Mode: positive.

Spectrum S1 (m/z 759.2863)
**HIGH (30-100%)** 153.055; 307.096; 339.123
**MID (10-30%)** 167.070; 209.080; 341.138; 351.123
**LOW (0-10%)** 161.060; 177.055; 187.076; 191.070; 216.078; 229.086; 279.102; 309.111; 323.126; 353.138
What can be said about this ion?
Best ion formula, uncertain: C38H47O16+. Observed at 4.8 min.
Annotated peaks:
  153.055 C8H9O3+
  161.060 C10H9O2+
  167.070 C9H11O3+
  177.055 C10H9O3+
  187.076 C12H11O2+
  191.070 C11H11O3+
  209.080 C11H13O4+
  229.086 C14H13O3+
  279.102 C18H15O3+
  307.096 C19H15O4+
  309.111 C19H17O4+
  339.123 C20H19O5+
  341.138 C20H21O5+
  351.123 C21H19O5+
  353.138 C21H21O5+

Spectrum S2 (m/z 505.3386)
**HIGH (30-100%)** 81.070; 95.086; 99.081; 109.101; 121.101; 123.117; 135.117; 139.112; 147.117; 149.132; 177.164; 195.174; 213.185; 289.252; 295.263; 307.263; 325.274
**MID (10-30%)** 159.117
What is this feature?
Fragments with one fitting formula: 159.117 C12H15+, 149.132 C11H17+, 147.117 C11H15+, 139.112 C9H15O+, 135.117 C10H15+, 123.117 C9H15+, 121.101 C9H13+, 109.101 C8H13+, 99.081 C6H11O+, 95.086 C7H11+, 81.070 C6H9+. Candidate ion formulas, none certain: C27H45N4O5+, score 0.22; C26H49O9+, score 0.13. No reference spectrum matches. Observed at 4.9 min.

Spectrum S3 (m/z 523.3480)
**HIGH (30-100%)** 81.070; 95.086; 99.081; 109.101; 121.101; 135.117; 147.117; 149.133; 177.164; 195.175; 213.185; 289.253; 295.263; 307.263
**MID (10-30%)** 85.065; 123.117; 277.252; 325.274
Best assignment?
Fragments with one fitting formula: 149.133 C11H17+, 147.117 C11H15+, 135.117 C10H15+, 123.117 C9H15+, 121.101 C9H13+, 109.101 C8H13+, 99.081 C6H11O+, 95.086 C7H11+, 85.065 C5H9O+, 81.070 C6H9+. Candidate ion formulas, none certain: C27H47N4O6+, score 0.13. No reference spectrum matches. Observed at 4.9 min.

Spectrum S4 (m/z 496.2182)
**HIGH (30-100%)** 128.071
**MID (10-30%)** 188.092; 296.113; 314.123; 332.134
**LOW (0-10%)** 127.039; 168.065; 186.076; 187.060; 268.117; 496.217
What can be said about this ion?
Ion C24H34NO10+, likely [M+H]+ of C24H33NO10; structure open. Observed at 4.9 min.
Annotated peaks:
  127.039 C6H7O3+
  128.071 C6H10NO2+
  168.065 C8H10NO3+
  186.076 C8H12NO4+
  187.060 C8H11O5+
  188.092 C8H14NO4+
  268.117 C13H18NO5+
  296.113 C14H18NO6+
  314.123 C14H20NO7+
  332.134 C14H22NO8+
  496.217 C24H34NO10+ precursor

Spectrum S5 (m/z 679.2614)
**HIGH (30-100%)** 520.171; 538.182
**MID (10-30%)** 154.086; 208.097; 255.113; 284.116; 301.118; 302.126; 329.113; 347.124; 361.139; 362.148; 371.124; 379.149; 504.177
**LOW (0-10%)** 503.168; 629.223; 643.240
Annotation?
Best ion formula, uncertain: C33H43O15+. This ion alone may not settle the call. Some main peaks are unassigned, so the spectrum may be mixed. Observed at 4.9 min.

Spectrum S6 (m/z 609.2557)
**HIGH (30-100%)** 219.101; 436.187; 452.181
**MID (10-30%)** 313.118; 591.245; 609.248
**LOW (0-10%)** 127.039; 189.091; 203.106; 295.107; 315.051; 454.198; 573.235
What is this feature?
Precursor loses H2O to 591.245. Candidate ion formulas, none certain: C31H37N4O9+, score 0.19. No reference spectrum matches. Observed at 4.9 min.

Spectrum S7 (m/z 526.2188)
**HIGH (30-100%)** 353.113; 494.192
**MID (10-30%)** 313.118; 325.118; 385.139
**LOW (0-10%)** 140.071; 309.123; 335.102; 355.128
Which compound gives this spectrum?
Best ion formula, uncertain: C27H32N3O8+. Observed at 4.9 min.
Annotated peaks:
  140.071 C7H10NO2+
  309.123 C18H17N2O3+
  313.118 C17H17N2O4+
  325.118 C18H17N2O4+
  335.102 C19H15N2O4+
  353.113 C19H17N2O5+
  355.128 C19H19N2O5+
  385.139 C20H21N2O6+
  494.192 C26H28N3O7+ (CH4O lost)

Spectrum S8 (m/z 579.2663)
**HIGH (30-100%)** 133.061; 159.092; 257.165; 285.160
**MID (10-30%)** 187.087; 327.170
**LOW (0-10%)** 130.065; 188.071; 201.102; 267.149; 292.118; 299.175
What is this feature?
Fragments with one fitting formula: 159.092 C10H11N2+, 130.065 C9H8N+. Commonly read as 159.092 (tryptophan immonium), though other structures fit. No confident formula. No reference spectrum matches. Observed at 5.0 min.

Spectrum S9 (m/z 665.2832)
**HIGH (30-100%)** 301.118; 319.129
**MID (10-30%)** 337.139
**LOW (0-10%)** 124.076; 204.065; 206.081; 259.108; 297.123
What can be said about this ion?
Best ion formula, uncertain: C34H41N4O10+. A better scan would help confirm this. Observed at 5.0 min.
Annotated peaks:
  124.076 C7H10NO+
  204.065 C11H10NO3+
  206.081 C11H12NO3+
  259.108 C14H15N2O3+
  297.123 C17H17N2O3+
  301.118 C16H17N2O4+
  319.129 C16H19N2O5+
  337.139 C16H21N2O6+

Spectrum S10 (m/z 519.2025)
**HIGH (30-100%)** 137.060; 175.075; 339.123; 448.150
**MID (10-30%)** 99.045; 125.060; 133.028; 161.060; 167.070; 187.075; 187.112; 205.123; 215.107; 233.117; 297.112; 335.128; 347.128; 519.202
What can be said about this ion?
Best ion formula, uncertain: C30H31O8+. Observed at 5.0 min.
Annotated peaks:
  99.045 C5H7O2+
  125.060 C7H9O2+
  133.028 C8H5O2+
  137.060 C8H9O2+
  161.060 C10H9O2+
  167.070 C9H11O3+
  175.075 C11H11O2+
  187.075 C12H11O2+
  187.112 C13H15O+
  205.123 C13H17O2+
  215.107 C14H15O2+
  233.117 C14H17O3+
  297.112 C18H17O4+
  335.128 C21H19O4+
  339.123 C20H19O5+
  347.128 C22H19O4+
  448.150 C26H24O7+•
  519.202 C30H31O8+ precursor

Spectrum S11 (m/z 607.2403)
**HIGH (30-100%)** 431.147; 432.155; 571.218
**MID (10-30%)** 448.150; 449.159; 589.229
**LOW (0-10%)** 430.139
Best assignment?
Precursor loses H2O to 589.229, 2 H2O to 571.218. Candidate ion formulas, none certain: C31H35N4O9+, score 0.15. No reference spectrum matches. Observed at 5.0 min.

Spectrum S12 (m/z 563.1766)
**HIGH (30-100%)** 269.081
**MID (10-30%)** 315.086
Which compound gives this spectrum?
Best ion formula, uncertain: C27H31O13+. Observed at 5.1 min.
Annotated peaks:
  269.081 C16H13O4+
  315.086 C17H15O6+
Possible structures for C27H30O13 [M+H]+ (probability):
  Glycyroside, COc1ccc(-c2coc3cc(OC4OC(CO)C(O)C(O)C4OC4OCC(O)(CO)C4O)ccc3c2=O)cc1: 0.12
  COc1ccc(-c2coc3cc(OC4OC(OC5OC(CO)C(O)C(O)C5O)CC(O)C4O)ccc3c2=O)cc1: 0.05
  not listed: 0.83

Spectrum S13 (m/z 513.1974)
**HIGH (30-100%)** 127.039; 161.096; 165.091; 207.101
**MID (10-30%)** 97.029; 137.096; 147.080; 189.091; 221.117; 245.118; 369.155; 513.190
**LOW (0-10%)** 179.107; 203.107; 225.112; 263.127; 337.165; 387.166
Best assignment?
Best ion formula, uncertain: C24H33O12+. Observed at 5.1 min.
Annotated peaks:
  97.029 C5H5O2+
  127.039 C6H7O3+
  137.096 C9H13O+
  147.080 C10H11O+
  161.096 C11H13O+
  165.091 C10H13O2+
  179.107 C11H15O2+
  189.091 C12H13O2+
  203.107 C13H15O2+
  207.101 C12H15O3+
  221.117 C13H17O3+
  225.112 C12H17O4+
  245.118 C15H17O3+
  263.127 C15H19O4+
  337.165 C18H25O6+
  369.155 C18H25O8+
  387.166 C18H27O9+

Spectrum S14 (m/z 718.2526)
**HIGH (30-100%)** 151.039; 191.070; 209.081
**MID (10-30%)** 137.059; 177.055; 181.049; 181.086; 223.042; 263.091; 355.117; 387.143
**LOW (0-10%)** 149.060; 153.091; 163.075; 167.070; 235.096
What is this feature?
Candidate ion formulas, none certain: C31H44NO18+, score 0.26. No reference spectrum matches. Observed at 5.1 min.

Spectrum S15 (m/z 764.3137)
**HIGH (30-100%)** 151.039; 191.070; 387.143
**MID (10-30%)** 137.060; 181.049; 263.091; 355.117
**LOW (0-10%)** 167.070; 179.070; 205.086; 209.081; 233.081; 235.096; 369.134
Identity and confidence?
Tentatively COc1cc(C2OC(c3cc(OC)c(OC(CO)C(O)c4ccc(OC5OC(CO)C(O)C(O)C5O)c(OC)c4)c(OC)c3)C3COCC23)ccc1O or a related isomer (C37H46O16, [M+NH4]+). Observed at 5.1 min.
Annotated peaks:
  137.060 C8H9O2+
  151.039 C8H7O3+
  167.070 C9H11O3+
  179.070 C10H11O3+
  181.049 C9H9O4+
  191.070 C11H11O3+
  205.086 C12H13O3+
  209.081 C11H13O4+
  233.081 C13H13O4+
  235.096 C13H15O4+
  263.091 C14H15O5+
  355.117 C20H19O6+
  369.134 C21H21O6+
  387.143 C21H23O7+

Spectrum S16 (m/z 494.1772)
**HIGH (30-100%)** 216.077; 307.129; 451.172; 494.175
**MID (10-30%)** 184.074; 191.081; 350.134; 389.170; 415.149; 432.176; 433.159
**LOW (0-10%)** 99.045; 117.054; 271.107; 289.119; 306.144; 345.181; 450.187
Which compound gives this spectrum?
Precursor loses HNCO to 451.172, CO2 to 450.187. Candidate ion formulas, none certain: C22H28N3O10+, score 0.51. The first would be C22H27N3O10 as [M+H]+. Assuming C22H28N3O10+: fragments: 451.172 C21H27N2O9+, 450.187 C21H28N3O8+, 433.159 C21H25N2O8+, 432.176 C21H26N3O7+, 415.149 C21H23N2O7+, 389.170 C20H25N2O6+, 350.134 C16H20N3O6+, 345.181 C19H25N2O4+, 307.129 C15H19N2O5+, 306.144 C15H20N3O4+, 289.119 C15H17N2O4+, 271.107 C15H15N2O3+, 216.077 C11H10N3O2+, 191.081 C10H11N2O2+, 117.054 C5H9O3+, 99.045 C5H7O2+. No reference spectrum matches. Observed at 5.1 min.

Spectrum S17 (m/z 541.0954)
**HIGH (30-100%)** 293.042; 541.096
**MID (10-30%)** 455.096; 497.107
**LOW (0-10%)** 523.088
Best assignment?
[M+Na]+ of C24H22O13; probably O=C(O)CC(=O)OCC1OC(Oc2cc(O)c3c(=O)cc(-c4ccc(O)cc4)oc3c2)C(O)C(O)C1O or a near isomer. Observed at 5.2 min.
Annotated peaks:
  293.042 C15H10NaO5+
  455.096 C21H20NaO10+ (C3H2O3 lost)
  497.107 C23H22NaO11+ (CO2 lost)
  541.096 C24H22NaO13+ precursor
Possible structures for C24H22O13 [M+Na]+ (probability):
  O=C(O)CC(=O)OCC1OC(Oc2cc(O)c3c(=O)cc(-c4ccc(O)cc4)oc3c2)C(O)C(O)C1O: 0.16
  Malonylgenistin, O=C(O)CC(=O)OCC1OC(Oc2cc(O)c3c(=O)c(-c4ccc(O)cc4)coc3c2)C(O)C(O)C1O: 0.06
  not listed: 0.78

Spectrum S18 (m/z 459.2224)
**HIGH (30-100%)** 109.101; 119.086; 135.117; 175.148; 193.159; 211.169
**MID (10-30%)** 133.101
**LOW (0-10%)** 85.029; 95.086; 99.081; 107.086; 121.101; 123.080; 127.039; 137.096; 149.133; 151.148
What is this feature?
Tentatively CC1=CC(=O)CC(C)(C)C1CCC(C)OC1OC(COC(=O)CC(=O)O)C(O)C(O)C1O or a related isomer (C22H34O10, [M+H]+). Likely class: Fatty Acyls. Observed at 5.2 min.
Annotated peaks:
  85.029 C4H5O2+
  95.086 C7H11+
  99.081 C6H11O+
  107.086 C8H11+
  109.101 C8H13+
  119.086 C9H11+
  121.101 C9H13+
  123.080 C8H11O+
  127.039 C6H7O3+
  133.101 C10H13+
  135.117 C10H15+
  137.096 C9H13O+
  149.133 C11H17+
  151.148 C11H19+
  175.148 C13H19+
  193.159 C13H21O+
  211.169 C13H23O2+
Possible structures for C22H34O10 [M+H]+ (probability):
  CC1=CC(=O)CC(C)(C)C1CCC(C)OC1OC(COC(=O)CC(=O)O)C(O)C(O)C1O: 0.70
  not listed: 0.30

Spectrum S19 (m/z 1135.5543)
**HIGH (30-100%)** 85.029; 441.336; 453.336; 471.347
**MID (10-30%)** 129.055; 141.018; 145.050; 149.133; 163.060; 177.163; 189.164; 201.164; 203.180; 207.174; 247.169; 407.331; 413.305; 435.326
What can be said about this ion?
Tentatively CC1OC(OC2C(O)C(CO)OC(OC3C(O)C(OC4C(O)CC5(C)C(CCC6(C)C5CC=C5C7CC(C)(C)CCC7(C(=O)OC7OC(CO)C(O)C(O)C7O)CCC56C)C4(C)CO)OC(C(=O)O)C3O)C2O)C(O)C(O)C1O or a related isomer (C54H86O25, [M+H]+). Observed at 5.2 min.
Annotated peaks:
  85.029 C4H5O2+
  129.055 C6H9O3+
  141.018 C6H5O4+
  145.050 C6H9O4+
  149.133 C11H17+
  163.060 C6H11O5+
  177.163 C13H21+
  189.164 C14H21+
  201.164 C15H21+
  203.180 C15H23+
  207.174 C14H23O+
  247.169 C16H23O2+
  407.331 C29H43O+
  413.305 C27H41O3+
  435.326 C30H43O2+
  441.336 C29H45O3+
  453.336 C30H45O3+
  471.347 C30H47O4+

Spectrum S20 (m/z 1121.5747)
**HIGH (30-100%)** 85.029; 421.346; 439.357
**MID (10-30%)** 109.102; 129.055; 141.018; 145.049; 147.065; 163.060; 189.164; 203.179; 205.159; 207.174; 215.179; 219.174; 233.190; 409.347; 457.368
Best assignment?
Tentatively CC1OC(OC2C(OC3C(OC4CCC5(C)C(CCC6(C)C5CC=C5C7CC(C)(C)C(O)C(OC8OC(CO)C(O)C(O)C8O)C7(C)CCC56C)C4(C)CO)OC(C(=O)O)C(O)C3O)OC(CO)C(O)C2O)C(O)C(O)C1O or a related isomer (C54H88O24, [M+H]+). Likely class: Prenol lipids. Observed at 5.2 min.
Annotated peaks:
  85.029 C4H5O2+
  109.102 C8H13+
  129.055 C6H9O3+
  141.018 C6H5O4+
  145.049 C6H9O4+
  147.065 C6H11O4+
  163.060 C6H11O5+
  189.164 C14H21+
  203.179 C15H23+
  205.159 C14H21O+
  207.174 C14H23O+
  215.179 C16H23+
  219.174 C15H23O+
  233.190 C16H25O+
  409.347 C29H45O+
  421.346 C30H45O+
  439.357 C30H47O2+
  457.368 C30H49O3+

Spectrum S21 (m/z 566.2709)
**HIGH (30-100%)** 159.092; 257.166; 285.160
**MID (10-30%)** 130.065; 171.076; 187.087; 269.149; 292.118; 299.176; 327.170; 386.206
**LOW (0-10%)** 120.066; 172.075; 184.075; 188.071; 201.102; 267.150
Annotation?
The ion is C30H41NNaO8+. This ion alone may not settle the call. Observed at 5.2 min.

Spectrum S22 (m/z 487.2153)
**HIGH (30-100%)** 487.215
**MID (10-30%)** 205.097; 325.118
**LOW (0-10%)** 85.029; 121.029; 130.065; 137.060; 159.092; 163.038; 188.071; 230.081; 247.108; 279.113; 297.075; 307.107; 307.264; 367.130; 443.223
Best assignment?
Fragments with one fitting formula: 159.092 C10H11N2+, 130.065 C9H8N+, 85.029 C4H5O2+. Commonly read as 159.092 (tryptophan immonium), though other structures fit. No confident formula. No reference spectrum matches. Observed at 5.2 min.

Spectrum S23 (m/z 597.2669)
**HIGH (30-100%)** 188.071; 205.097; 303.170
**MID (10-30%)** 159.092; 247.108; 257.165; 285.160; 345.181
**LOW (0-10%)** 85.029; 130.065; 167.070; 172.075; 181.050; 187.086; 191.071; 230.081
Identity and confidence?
Fragments with one fitting formula: 159.092 C10H11N2+, 130.065 C9H8N+. Commonly read as 159.092 (tryptophan immonium), though other structures fit. Candidate ion formulas, none certain: C28H41N2O12+, score 0.12. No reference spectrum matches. Observed at 5.3 min.

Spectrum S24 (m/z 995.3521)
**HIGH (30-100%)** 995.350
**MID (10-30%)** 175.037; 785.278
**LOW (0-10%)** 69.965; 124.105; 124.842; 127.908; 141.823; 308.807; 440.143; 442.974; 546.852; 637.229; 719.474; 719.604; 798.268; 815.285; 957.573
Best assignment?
Best ion formula, uncertain: C48H60NaO21+. Observed at 5.3 min.
Annotated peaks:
  175.037 C8H8NaO3+
  440.143 C22H25NaO8+•
  785.278 C41H46NaO14+
  995.350 C48H60NaO21+ precursor

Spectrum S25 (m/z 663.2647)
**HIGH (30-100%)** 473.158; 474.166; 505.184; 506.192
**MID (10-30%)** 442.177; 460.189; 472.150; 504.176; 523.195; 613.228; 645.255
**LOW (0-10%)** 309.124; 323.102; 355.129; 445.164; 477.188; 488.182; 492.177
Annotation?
Best ion formula, uncertain: C34H39N4O10+. Observed at 5.3 min.
Annotated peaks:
  309.124 C18H17N2O3+
  323.102 C18H15N2O4+
  355.129 C19H19N2O5+
  442.177 C26H24N3O4+
  445.164 C27H25O6+
  472.150 C26H22N3O6+
  474.166 C26H24N3O6+
  477.188 C23H29N2O9+
  488.182 C27H26N3O6+
  492.177 C26H26N3O7+
  504.176 C27H26N3O7+
  506.192 C27H28N3O7+
  613.228 C33H33N4O8+ (CH6O2 lost)
  645.255 C34H37N4O9+ (H2O lost)

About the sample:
Source: Pueraria montana
Instrument: Orbitrap Fusion
Sample metadata: setting: botanical garden, adult live plants
Data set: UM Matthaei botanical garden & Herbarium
